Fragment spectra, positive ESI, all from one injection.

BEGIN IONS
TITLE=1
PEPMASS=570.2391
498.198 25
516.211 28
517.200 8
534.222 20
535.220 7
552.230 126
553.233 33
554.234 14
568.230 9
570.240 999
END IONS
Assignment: Ranked ion formulas (unconfirmed): C29H36N3O9+ (score 0.11, explains 85%). Mass differences fit H2O to 552.230, 3 H2O to 516.211. Retention time: 3.5 min.

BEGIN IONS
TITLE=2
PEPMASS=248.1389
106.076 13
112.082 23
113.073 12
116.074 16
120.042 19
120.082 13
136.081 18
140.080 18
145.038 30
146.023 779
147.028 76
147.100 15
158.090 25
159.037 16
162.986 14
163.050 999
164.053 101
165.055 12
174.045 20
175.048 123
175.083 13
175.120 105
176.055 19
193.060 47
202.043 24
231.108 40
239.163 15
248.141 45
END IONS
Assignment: Ion formula probably C13H18N3O2+. Estimated probability 0.56. Retention time: 3.6 min.
Annotated peaks: 163.050 C8H7N2O2+ | 175.048 C9H7N2O2+ | 248.141 C13H18N3O2+ (precursor)

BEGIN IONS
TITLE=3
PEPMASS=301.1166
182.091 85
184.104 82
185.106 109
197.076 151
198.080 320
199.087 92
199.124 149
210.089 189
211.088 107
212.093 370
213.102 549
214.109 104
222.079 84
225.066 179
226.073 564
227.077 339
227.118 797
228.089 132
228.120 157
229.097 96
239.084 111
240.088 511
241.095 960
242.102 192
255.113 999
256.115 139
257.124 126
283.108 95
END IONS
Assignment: Ion C16H17N2O4+, likely [M+H]+ of C16H16N2O4; structure open. Estimated probability 0.86. Retention time: 3.7 min.
Annotated peaks: 185.106 C12H13N2+ | 199.124 C13H15N2+ | 210.089 C14H12NO+ | 211.088 C13H11N2O+ | 213.102 C13H13N2O+ | 225.066 C13H9N2O2+ | 227.118 C14H15N2O+ | 229.097 C13H13N2O2+ | 241.095 C14H13N2O2+ | 255.113 C15H15N2O2+ | 283.108 C16H15N2O3+

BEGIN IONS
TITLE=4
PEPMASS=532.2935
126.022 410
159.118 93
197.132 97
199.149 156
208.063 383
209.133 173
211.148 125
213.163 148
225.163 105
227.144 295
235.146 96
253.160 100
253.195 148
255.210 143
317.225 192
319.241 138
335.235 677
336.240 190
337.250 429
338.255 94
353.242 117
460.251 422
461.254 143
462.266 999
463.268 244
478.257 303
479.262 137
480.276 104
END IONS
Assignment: Ion C26H46NO8S+, likely [M+H]+ of C26H45NO8S; structure open. Class: Steroids and steroid derivatives. Estimated probability 0.86. Retention time: 3.7 min.
Annotated peaks: 126.022 C2H8NO3S+ | 159.118 C12H15+ | 197.132 C15H17+ | 208.063 C7H14NO4S+ | 213.163 C16H21+ | 225.163 C17H21+ | 235.146 C18H19+ | 255.210 C19H27+ | 337.250 C24H33O+ | 353.242 C24H33O2+ | 460.251 C26H38NO4S+ | 478.257 C26H40NO5S+
Possible structures for C26H45NO8S [M+H]+ (probability): CC(CCC(=O)NCCS(=O)(=O)O)C1CCC2(O)C3C(O)CC4CC(O)CC(O)C4(C)C3CCC12C: 6% | CC(CCC(=O)NCCS(=O)(=O)O)C1CCC2C3C(O)C(O)C4CC(O)CCC4(C)C3CC(O)C12C (in silico): 5% | CC(CCC(=O)NCCS(=O)(=O)O)C1CCC2C3C(O)CC4C(O)C(O)CCC4(C)C3CC(O)C12C: 3% | not listed: 86%

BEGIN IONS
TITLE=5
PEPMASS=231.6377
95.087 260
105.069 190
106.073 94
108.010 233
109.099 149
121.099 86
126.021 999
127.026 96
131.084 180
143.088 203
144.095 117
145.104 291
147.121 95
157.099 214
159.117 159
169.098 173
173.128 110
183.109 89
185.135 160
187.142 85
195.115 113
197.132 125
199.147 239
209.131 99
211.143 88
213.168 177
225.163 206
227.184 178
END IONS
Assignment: No annotation. Retention time: 3.9 min.

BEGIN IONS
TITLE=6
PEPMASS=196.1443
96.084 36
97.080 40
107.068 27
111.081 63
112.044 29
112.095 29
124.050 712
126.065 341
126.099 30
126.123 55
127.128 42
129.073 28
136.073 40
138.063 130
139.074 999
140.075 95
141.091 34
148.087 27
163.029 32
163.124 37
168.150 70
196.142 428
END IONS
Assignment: Ion C10H18N3O+, likely [M+H]+ of C10H17N3O; structure open. Estimated probability 0.80. Retention time: 4.1 min.
Annotated peaks: 111.081 C7H11O+ | 124.050 C5H6N3O+ | 126.065 C5H8N3O+ | 168.150 C9H18N3+ | 196.142 C10H18N3O+ (precursor)

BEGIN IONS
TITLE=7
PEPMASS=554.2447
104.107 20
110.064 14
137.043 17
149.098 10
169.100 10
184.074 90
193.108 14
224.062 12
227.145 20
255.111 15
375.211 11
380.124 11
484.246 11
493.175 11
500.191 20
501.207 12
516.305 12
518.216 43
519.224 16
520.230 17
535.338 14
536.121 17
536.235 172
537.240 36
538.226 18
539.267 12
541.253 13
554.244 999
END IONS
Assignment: Mass differences fit H2O to 536.235. Small ions: 104.107 C5H14NO+. Retention time: 4.1 min.

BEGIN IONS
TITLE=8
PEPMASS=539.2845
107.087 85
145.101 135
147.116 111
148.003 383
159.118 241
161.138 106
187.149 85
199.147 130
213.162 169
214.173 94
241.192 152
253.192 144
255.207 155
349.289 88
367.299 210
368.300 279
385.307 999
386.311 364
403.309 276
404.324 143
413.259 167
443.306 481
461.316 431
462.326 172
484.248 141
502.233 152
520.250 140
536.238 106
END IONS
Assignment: Small ions: 161.138 C6H17N4O+, 145.101 C11H13+. Retention time: 4.2 min.

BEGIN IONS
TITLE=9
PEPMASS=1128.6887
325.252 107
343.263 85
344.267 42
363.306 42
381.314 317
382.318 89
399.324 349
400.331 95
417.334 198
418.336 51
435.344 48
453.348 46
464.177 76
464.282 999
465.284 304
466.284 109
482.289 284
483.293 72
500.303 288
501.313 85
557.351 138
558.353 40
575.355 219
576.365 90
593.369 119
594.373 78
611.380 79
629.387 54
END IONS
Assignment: Ion formula probably C58H102N3O14S2+. This ion alone may not settle the call. Estimated probability 0.74. Retention time: 4.7 min.

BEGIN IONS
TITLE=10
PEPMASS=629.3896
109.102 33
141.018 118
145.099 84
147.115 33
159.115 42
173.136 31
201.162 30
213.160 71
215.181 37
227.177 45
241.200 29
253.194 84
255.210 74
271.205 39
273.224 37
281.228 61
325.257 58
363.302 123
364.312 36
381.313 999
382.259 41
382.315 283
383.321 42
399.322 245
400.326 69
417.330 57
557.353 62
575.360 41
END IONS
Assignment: Ion C33H57O11+, likely [M+H]+ of C33H56O11; structure open. Much of the strong signal is not assigned to this ion. Retention time: 4.7 min.

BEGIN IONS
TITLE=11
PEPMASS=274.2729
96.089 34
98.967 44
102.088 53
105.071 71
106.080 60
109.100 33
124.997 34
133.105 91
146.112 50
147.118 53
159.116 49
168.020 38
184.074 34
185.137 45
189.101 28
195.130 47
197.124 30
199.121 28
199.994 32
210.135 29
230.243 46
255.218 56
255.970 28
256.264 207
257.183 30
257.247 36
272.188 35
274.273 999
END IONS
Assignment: Ion formula probably C16H36NO2+. Retention time: 4.8 min.

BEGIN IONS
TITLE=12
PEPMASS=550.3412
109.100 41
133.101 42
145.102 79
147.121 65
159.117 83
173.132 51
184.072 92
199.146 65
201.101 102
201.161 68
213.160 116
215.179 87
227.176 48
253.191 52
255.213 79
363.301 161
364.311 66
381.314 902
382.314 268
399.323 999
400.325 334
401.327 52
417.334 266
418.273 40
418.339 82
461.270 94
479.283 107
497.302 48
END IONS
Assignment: Composition C27H52NO8S+; not identified further. Retention time: 4.9 min.

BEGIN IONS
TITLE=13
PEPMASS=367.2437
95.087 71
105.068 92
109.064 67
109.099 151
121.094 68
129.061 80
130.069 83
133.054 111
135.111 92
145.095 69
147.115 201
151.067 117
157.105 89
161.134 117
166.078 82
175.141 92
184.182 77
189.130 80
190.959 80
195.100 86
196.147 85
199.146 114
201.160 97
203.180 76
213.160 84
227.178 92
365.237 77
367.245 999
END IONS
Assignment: Ion formula probably C19H36NaO5+. This ion alone may not settle the call. Retention time: 4.9 min.

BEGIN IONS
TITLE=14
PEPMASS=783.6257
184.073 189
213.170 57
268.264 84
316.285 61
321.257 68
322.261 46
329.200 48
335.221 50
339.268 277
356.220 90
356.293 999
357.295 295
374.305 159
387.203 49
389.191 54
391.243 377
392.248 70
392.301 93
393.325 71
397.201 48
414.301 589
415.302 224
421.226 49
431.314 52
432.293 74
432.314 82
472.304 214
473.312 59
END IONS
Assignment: Ion formula probably C48H83N2O6+. A better scan would help confirm this. Estimated probability 0.89. Retention time: 5.2 min.
Annotated peaks: 268.264 C17H34NO+ | 316.285 C18H38NO3+ | 321.257 C24H33+ | 329.200 C23H25N2+ | 335.221 C20H31O4+ | 339.268 C24H35O+ | 356.220 C22H30NO3+ | 356.293 C24H38NO+ | 374.305 C24H40NO2+ | 387.203 C25H27N2O2+ | 392.301 C20H42NO6+ | 393.325 C27H41N2+ | 397.201 C24H29O5+ | 472.304 C28H42NO5+
Possible structures for C24H41NO3 [2M+H]+ (probability): CC(CCC(N)=O)C1CCC2C3C(O)CC4CC(O)CCC4(C)C3CCC12C: 17% | CC(CCC(N)=O)C1CCC2C3CC(O)C4CC(O)CCC4(C)C3CCC12C (in silico): 13% | not listed: 70%

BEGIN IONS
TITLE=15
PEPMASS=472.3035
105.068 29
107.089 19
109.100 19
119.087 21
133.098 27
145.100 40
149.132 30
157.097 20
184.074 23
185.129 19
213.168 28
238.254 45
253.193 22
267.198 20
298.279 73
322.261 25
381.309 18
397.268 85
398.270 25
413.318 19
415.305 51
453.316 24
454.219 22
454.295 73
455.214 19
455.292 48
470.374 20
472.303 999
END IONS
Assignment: [M+Na]+ of C26H43NO5; best candidate, uncertain: glycodeoxycholic acid, CC(CCC(=O)NCC(=O)O)C1CCC2C3CCC4CC(O)CCC4(C)C3CC(O)C12C. A better scan would help confirm this. Estimated probability 0.52. Retention time: 5.2 min.
Annotated peaks: 145.100 C11H13+ | 149.132 C11H17+ | 238.254 C16H32N+ | 381.309 C25H42NaO+ | 397.268 C24H38NaO3+ | 454.295 C26H41NNaO4+ | 472.303 C26H43NNaO5+ (precursor)
Possible structures for C26H43NO5 [M+Na]+ (probability): glycodeoxycholic acid, CC(CCC(=O)NCC(=O)O)C1CCC2C3CCC4CC(O)CCC4(C)C3CC(O)C12C: 52% | Glycohyodeoxycholic acid, CC(CCC(=O)NCC(=O)O)C1CCC2C3CC(O)C4CC(O)CCC4(C)C3CCC12C: 3% | not listed: 45%

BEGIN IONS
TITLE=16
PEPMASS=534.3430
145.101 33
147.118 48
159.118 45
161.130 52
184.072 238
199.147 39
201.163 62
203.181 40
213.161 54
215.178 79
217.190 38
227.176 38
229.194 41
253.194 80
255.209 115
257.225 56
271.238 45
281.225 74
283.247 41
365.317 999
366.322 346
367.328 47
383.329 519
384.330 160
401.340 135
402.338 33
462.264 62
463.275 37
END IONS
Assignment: Composition C27H52NO7S+; not identified further. A better scan would help confirm this. Retention time: 5.3 min.

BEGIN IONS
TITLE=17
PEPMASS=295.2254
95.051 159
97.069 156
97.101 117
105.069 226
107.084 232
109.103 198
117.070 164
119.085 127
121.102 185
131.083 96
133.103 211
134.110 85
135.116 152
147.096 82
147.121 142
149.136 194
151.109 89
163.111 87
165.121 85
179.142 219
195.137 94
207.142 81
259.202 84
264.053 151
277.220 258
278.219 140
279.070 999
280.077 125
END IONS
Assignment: Composition C18H31O3+; not identified further. Much of the strong signal is not assigned to this ion. Retention time: 5.5 min.

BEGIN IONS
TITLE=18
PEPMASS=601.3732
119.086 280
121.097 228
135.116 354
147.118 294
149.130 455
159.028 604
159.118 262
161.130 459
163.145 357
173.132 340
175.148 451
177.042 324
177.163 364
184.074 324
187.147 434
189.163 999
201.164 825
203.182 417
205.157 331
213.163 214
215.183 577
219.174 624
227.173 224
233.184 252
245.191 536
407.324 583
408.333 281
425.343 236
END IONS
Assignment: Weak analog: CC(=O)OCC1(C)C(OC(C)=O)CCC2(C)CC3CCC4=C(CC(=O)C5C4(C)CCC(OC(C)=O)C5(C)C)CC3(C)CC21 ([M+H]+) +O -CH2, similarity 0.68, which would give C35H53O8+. Mass differences fit C6H8O6 to 425.343. Retention time: 5.6 min.

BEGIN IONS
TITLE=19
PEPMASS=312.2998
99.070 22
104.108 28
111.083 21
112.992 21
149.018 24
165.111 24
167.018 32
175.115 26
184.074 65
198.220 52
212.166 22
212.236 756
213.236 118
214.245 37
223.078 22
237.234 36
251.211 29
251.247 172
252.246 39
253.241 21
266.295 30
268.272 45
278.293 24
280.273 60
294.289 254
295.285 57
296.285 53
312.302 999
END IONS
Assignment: Ranked ion formulas (unconfirmed): C18H38N3O+ (score 0.84, explains 54%). Top candidate: [M+H]+ of C18H37N3O. If C18H38N3O+: fragments: 294.289 C18H36N3+, 280.273 C17H34N3+, 268.272 C16H34N3+, 251.247 C16H31N2+, 212.236 C14H30N+, 198.220 C13H28N+. Mass differences fit H2O to 294.289. Retention time: 5.6 min.

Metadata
Source given for the study: animalia
MS platform: maXis
Preparation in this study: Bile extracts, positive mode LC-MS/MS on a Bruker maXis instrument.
Method: positive mode LC-MS/MS, maXis
Material: bile
Data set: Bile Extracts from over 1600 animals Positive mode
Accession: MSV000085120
